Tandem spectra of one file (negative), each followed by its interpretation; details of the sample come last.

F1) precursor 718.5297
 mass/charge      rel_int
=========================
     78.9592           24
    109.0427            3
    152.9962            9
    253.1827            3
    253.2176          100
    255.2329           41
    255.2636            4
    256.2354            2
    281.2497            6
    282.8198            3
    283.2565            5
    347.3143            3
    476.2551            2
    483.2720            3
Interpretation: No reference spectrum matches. Ranked ion formulas (unconfirmed): C34H78N3O8P2- (76% of fragment height). It comes off at 121 s. Collision energy 77.

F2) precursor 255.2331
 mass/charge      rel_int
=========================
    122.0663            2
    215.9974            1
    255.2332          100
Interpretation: The ion is C16H31O2-. This scan alone may not settle the call. It comes off at 123 s. Collision energy 77.

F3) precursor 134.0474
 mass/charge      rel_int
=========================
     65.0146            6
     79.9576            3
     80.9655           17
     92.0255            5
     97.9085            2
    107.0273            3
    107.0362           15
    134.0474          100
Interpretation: The ion is C5H4N5-. It comes off at 123 s. Collision energy 77.

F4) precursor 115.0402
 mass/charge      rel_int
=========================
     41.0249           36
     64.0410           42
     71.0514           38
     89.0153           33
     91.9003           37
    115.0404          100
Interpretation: Ion formula probably C5H7O3-. It comes off at 123 s. Collision energy 77.

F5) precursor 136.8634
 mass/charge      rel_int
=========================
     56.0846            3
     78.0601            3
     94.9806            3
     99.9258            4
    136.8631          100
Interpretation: Likely inorganic or metal-containing ion. It comes off at 123 s. Collision energy 77.

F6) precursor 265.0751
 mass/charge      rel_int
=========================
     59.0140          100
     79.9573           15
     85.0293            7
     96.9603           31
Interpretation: The ion is C10H17O6S-. This scan alone may not settle the call. It comes off at 123 s. Collision energy 77.

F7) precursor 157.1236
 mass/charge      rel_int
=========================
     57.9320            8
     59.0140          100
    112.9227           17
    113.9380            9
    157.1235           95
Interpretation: C9H17O2-; most likely C9H18O2 as [M-H]-. No structure assigned. The spectrum may be mixed. It comes off at 124 s. Collision energy 77.
Ranked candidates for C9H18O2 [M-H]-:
- Heptyl acetate, CCCCCCCOC(C)=O, p=0.28
- something else, p=0.72

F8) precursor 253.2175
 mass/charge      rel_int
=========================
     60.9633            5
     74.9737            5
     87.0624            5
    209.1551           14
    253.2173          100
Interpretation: The ion is C16H29O2-. Possibly formed in the source. It comes off at 124 s. Collision energy 77.

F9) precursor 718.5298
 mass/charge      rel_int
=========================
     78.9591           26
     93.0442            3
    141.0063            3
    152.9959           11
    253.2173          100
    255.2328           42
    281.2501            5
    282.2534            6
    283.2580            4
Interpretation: A weak lead: PE 34:1, C39H76NO8P, [M-H]-. The selected precursor is its M+2 isotope peak. It comes off at 125 s. Collision energy 77.

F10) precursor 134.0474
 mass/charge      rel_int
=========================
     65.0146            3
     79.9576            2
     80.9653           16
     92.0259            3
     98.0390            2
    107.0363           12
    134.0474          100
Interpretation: The ion is C5H4N5-. It comes off at 127 s. Collision energy 77.

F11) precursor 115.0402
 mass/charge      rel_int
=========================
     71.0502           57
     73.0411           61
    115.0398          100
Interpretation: C5H7O3-; most likely C5H8O3 as [M-H]-. No structure assigned. It comes off at 127 s. Collision energy 77.

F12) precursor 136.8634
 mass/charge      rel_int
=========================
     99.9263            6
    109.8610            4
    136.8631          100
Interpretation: Likely inorganic or metal-containing ion. This scan alone may not settle the call. It comes off at 127 s. Collision energy 77.

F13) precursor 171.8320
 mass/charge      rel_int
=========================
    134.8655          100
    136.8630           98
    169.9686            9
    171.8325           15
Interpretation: Likely inorganic or metal-containing ion. This scan alone may not settle the call. It comes off at 128 s. Collision energy 77.

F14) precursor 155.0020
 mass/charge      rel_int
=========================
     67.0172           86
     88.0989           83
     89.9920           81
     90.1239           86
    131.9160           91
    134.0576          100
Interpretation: Ion formula probably C3H7O5S-. This scan alone may not settle the call. Some main peaks are unassigned, so the spectrum may be mixed. It comes off at 128 s. Collision energy 77.

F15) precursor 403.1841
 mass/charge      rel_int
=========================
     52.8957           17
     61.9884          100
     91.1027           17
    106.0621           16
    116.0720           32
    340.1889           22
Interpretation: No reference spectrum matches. Ranked ion formulas (unconfirmed): C16H27N4O8- (75% of fragment height). It comes off at 128 s. Collision energy 77.

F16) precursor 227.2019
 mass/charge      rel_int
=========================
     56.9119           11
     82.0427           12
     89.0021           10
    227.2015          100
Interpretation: The ion is C14H27O2-. Possibly formed in the source. It comes off at 129 s. Collision energy 77.

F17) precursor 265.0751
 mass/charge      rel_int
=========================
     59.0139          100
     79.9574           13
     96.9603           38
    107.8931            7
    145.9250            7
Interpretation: C10H17O6S-; most likely C10H18O6S as [M-H]-. No structure assigned. This scan alone may not settle the call. It comes off at 130 s. Collision energy 77.

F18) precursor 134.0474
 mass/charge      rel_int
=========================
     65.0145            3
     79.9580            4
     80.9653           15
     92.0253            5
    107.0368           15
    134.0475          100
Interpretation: The ion is C5H4N5-. It comes off at 130 s. Collision energy 77.

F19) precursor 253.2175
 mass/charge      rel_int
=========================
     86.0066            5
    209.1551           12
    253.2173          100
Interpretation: C16H29O2-; most likely C16H30O2 as [M-H]-. No structure assigned. This scan alone may not settle the call. It comes off at 132 s. Collision energy 77.

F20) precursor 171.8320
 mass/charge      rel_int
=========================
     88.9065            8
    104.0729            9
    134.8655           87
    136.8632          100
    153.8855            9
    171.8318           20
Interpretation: Likely inorganic or metal-containing ion. This scan alone may not settle the call. It comes off at 132 s. Collision energy 77.

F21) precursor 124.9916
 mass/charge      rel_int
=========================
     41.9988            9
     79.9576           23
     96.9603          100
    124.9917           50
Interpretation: Likely Ethyl sulfate, CCOS(=O)(=O)O (C2H6O4S, [M-H]-). It comes off at 132 s. Collision energy 77.
Ranked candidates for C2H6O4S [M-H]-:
- Ethyl sulfate, CCOS(=O)(=O)O, p=0.80
- something else, p=0.20

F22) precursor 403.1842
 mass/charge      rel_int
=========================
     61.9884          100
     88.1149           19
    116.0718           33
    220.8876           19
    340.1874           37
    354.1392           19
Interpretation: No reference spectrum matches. Ranked ion formulas (unconfirmed): C16H27N4O8- (63% of fragment height). It comes off at 132 s. Collision energy 77.

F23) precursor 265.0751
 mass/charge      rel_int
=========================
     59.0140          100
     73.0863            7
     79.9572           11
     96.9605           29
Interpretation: C10H17O6S-; most likely C10H18O6S as [M-H]-. No structure assigned. This scan alone may not settle the call. It comes off at 134 s. Collision energy 77.

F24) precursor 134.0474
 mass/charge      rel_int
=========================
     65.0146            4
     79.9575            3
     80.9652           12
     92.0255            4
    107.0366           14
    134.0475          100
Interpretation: Likely Adenine, Nc1nc[nH]c2ncnc1-2 (C5H5N5, [M-H]-). It comes off at 134 s. Collision energy 77.
Ranked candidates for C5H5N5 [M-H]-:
- Adenine, Nc1nc[nH]c2ncnc1-2, p=0.82
- something else, p=0.18

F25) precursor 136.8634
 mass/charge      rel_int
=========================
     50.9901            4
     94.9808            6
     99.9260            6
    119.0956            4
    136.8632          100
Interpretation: Likely inorganic or metal-containing ion. This scan alone may not settle the call. The spectrum may be mixed. It comes off at 134 s. Collision energy 77.

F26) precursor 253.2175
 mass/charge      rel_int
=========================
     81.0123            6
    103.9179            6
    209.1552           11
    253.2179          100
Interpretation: The ion is C16H29O2-. Possibly formed in the source. It comes off at 135 s. Collision energy 77.

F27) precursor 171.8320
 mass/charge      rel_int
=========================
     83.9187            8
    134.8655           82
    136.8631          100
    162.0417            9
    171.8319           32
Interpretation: Likely inorganic or metal-containing ion. This scan alone may not settle the call. It comes off at 136 s. Collision energy 77.

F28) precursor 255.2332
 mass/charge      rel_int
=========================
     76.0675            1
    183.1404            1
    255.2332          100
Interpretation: The ion is C16H31O2-. This scan alone may not settle the call. It comes off at 136 s. Collision energy 77.

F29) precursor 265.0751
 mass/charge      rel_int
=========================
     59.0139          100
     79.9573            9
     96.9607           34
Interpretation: Ion formula probably C10H17O6S-. This scan alone may not settle the call. It comes off at 137 s. Collision energy 77.

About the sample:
Source: Escherichia coli
Acquired on: Thermo Orbitrap Exploris 240
Dose: 4x MIC
Material: bacterial cell pellet
Time: 4 h
Strain: clinical isolate
Study: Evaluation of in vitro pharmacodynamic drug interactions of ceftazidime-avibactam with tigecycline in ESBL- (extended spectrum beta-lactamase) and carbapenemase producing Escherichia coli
